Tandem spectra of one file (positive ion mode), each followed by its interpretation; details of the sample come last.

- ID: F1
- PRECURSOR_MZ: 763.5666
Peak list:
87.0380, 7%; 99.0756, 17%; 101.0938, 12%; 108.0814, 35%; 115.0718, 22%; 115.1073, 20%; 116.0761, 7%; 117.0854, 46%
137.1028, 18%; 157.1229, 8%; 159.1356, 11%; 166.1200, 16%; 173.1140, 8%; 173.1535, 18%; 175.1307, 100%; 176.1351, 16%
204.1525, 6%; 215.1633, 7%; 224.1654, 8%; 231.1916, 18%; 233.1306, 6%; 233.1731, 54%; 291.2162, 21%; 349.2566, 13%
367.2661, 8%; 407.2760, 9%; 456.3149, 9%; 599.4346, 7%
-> Small ions: 157.1229 C9H17O2+, 108.0814 C7H10N+. Formula: undetermined. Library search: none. tR 441 s.

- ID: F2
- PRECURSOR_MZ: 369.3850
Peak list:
90.9733, 2%; 151.0603, 2%; 191.7968, 3%; 231.0917, 5%; 259.0727, 3%; 297.2910, 4% <C18H37N2O+>; 312.0000, 4%; 322.3091, 7%
322.8958, 5%; 324.3266, 100% <C21H42NO+>; 325.3014, 3%; 325.3291, 18%; 326.3081, 2%; 327.7094, 4%; 367.3664, 5%; 369.3833, 99% <C23H49N2O+ (precursor)>
-> Likely Stearamidopropyl dimethylamine, CCCCCCCCCCCCCCCCCC(=O)NCCCN(C)C or a close isomer (C23H48N2O, [M+H]+). Likely class: Fatty Acyls. This scan alone may not settle the call. Estimated probability 0.76. tR 450 s.
Structure candidates for C23H48N2O [M+H]+, most likely first: Stearamidopropyl dimethylamine, CCCCCCCCCCCCCCCCCC(=O)NCCCN(C)C, p=0.76; none of these, p=0.24

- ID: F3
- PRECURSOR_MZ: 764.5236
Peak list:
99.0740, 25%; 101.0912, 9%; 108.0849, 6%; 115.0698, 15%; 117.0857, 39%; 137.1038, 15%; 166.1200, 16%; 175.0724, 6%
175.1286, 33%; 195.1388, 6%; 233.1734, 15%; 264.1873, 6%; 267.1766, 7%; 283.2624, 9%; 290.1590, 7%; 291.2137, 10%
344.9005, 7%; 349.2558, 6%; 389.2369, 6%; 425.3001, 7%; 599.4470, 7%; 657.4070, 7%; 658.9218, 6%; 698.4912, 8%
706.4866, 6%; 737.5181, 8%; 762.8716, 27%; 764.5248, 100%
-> Ion formula probably C43H75NO8P+. This scan alone may not settle the call. tR 408 s.

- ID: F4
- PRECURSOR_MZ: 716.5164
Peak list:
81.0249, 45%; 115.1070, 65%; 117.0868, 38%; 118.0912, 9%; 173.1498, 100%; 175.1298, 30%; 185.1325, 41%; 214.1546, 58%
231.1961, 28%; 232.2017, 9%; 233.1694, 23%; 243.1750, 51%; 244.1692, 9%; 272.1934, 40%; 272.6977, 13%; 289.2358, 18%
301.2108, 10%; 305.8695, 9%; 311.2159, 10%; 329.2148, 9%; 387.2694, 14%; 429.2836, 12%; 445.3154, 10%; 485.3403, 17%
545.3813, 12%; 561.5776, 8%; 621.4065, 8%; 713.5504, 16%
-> Ion formula probably C35H74NO13+. This spectrum alone may not be enough to confirm it. Some main peaks are unassigned, so the spectrum may be mixed. tR 414 s.

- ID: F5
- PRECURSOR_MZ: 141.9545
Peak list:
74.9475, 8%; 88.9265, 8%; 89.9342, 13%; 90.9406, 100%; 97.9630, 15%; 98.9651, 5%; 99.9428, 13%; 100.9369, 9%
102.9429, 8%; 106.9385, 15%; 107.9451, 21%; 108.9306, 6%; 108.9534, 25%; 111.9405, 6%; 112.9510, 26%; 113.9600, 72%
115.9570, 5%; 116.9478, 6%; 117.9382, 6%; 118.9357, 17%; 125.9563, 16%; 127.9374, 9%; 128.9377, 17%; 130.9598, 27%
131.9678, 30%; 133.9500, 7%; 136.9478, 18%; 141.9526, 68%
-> Reads as inorganic or metal-containing ion. Estimated probability 0.80. tR 452 s.

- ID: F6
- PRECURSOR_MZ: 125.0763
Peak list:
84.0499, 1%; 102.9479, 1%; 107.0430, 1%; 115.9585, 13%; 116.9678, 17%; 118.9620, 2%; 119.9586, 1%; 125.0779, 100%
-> Reads as inorganic or metal-containing ion. Estimated probability 0.80. tR 449 s.

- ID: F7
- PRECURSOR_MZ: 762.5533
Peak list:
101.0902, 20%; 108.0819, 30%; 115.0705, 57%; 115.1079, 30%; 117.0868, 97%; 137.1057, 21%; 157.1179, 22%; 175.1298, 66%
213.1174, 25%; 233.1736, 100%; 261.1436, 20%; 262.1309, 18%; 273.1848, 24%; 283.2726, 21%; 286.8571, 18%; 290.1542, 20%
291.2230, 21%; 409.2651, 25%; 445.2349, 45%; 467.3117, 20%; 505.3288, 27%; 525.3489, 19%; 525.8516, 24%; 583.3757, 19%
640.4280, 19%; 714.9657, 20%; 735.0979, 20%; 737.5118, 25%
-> Ion formula probably C41H79NO9P+. What was isolated is the M+2 isotope of that ion. tR 408 s.

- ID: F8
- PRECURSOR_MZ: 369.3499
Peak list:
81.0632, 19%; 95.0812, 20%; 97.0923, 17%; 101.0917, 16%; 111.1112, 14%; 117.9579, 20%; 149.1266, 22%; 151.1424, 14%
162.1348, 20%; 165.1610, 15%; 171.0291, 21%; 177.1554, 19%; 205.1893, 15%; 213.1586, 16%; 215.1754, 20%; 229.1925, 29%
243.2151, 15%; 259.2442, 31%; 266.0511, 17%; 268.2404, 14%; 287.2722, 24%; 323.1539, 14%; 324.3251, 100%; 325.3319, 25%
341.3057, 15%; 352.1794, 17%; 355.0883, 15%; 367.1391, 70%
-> The ion is C27H45+. This scan alone may not settle the call. tR 418 s.

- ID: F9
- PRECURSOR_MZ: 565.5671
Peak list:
115.0700, 1%; 118.0823, 2%; 181.1164, 2%; 209.1176, 1%; 237.1123, 4%; 264.2686, 2%; 278.8641, 2%; 281.2947, 7% <C18H37N2+>
282.2776, 65% <C18H36NO+>; 283.2801, 11%; 293.1753, 2%; 299.3041, 15% <C18H39N2O+>; 300.2904, 2%; 308.3044, 2%; 309.3251, 12% <C20H41N2+>; 310.3098, 57% <C20H40NO+>
311.3123, 18%; 312.3266, 2%; 327.3342, 17% <C20H43N2O+>; 328.3390, 3%; 501.7223, 1%; 507.4177, 1%; 512.7675, 1%; 547.5365, 2%
563.5594, 2%; 565.5663, 100%
-> Likely N-[2-(hexadecanoylamino)ethyl]octadecanamide, CCCCCCCCCCCCCCCCCC(=O)NCCNC(=O)CCCCCCCCCCCCCCC or a close isomer (C36H72N2O2, [M+H]+). Estimated probability 0.72. tR 442 s.
Structure candidates for C36H72N2O2 [M+H]+, most likely first: N-[2-(hexadecanoylamino)ethyl]octadecanamide, CCCCCCCCCCCCCCCCCC(=O)NCCNC(=O)CCCCCCCCCCCCCCC, p=0.72; none of these, p=0.28

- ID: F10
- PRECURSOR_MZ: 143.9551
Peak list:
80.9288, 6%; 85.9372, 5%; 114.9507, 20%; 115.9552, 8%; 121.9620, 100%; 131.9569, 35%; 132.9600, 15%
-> Reads as inorganic or metal-containing ion. This scan alone may not settle the call. Estimated probability 0.77. tR 450 s.

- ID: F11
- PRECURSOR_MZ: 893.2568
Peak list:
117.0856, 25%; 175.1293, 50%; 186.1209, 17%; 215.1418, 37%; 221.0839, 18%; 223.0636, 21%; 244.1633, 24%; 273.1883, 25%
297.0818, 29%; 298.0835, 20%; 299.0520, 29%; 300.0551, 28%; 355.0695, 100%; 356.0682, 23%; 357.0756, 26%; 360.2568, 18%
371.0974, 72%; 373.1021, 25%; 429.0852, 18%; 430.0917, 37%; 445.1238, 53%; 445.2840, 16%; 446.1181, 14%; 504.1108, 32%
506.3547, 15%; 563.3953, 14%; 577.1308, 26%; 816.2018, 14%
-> Reads as siloxane background ion. This scan alone may not settle the call. Estimated probability 0.93. tR 409 s.

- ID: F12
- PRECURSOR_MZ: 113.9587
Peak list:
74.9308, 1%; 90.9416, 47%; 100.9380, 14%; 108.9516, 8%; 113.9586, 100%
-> Reads as inorganic or metal-containing ion. This scan alone may not settle the call. Estimated probability 0.72. tR 452 s.

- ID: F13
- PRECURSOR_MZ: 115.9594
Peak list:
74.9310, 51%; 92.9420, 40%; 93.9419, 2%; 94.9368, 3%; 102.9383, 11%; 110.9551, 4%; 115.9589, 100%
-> Reads as inorganic or metal-containing ion. Estimated probability 0.80. tR 449 s.

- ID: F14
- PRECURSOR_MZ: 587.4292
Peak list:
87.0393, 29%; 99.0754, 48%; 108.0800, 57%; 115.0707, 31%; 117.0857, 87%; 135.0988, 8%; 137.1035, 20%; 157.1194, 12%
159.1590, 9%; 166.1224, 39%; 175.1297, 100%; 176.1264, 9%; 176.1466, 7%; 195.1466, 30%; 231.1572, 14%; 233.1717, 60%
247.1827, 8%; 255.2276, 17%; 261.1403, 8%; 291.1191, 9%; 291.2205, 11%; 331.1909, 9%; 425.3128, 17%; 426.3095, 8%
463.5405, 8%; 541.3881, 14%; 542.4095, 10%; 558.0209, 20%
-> Mass differences fit CH3NO to 542.4095, C2H6O to 541.3881. Small ions: 159.1590 C7H19N4+. Formula: undetermined. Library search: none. tR 416 s.

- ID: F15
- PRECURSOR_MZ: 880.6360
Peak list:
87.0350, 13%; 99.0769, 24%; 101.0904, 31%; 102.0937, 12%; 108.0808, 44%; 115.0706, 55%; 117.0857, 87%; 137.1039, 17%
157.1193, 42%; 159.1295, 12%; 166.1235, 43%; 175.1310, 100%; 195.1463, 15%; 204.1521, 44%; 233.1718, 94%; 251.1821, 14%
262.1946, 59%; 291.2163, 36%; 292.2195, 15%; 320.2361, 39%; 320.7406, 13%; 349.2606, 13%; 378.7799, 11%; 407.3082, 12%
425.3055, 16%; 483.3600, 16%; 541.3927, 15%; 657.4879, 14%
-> Small ions: 166.1235 C10H16NO+, 108.0808 C7H10N+. Formula: undetermined. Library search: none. tR 411 s.

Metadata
Source: Homo sapiens
Acquired on: maXis
Material: skin
Clinical group: healthy
Dataset: DrugMetabolism
Keywords: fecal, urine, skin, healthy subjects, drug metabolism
